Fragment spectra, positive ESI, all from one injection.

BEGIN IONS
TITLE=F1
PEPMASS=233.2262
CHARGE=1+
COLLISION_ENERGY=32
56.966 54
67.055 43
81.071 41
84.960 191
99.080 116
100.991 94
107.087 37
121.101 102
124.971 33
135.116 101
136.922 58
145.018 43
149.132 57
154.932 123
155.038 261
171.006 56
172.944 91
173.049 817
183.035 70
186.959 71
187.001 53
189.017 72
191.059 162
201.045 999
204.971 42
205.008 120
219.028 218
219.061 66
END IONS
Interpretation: Best ion formula, uncertain: C17H29+. This spectrum alone may not be enough to confirm it. Much of the strong signal is not assigned to this ion. The spectrum may be mixed. RT 915 s.

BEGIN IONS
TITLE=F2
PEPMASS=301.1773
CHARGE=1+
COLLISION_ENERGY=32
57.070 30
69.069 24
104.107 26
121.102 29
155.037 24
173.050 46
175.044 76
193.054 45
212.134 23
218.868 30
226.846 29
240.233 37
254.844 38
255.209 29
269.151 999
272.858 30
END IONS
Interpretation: Neutral losses: CH4O to 269.151. Formula: undetermined. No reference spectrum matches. The spectrum may be mixed. RT 914 s.

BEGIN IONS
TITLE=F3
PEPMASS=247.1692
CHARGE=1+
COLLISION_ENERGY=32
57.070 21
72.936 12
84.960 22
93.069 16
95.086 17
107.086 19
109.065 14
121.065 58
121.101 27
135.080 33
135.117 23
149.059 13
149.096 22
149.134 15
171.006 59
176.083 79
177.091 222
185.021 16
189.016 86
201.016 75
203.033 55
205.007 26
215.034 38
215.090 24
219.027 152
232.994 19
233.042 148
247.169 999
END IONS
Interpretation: Best ion formula, uncertain: C16H23O2+. RT 914 s.

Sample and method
Source: Homo sapiens
Mass spectrometer: Thermo Q Exactive HF-X Orbitrap
Study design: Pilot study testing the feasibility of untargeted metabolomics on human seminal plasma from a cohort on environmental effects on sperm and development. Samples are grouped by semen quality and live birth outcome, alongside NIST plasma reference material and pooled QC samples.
Run type: standard
Material: NIST SRM 1950 blood plasma
This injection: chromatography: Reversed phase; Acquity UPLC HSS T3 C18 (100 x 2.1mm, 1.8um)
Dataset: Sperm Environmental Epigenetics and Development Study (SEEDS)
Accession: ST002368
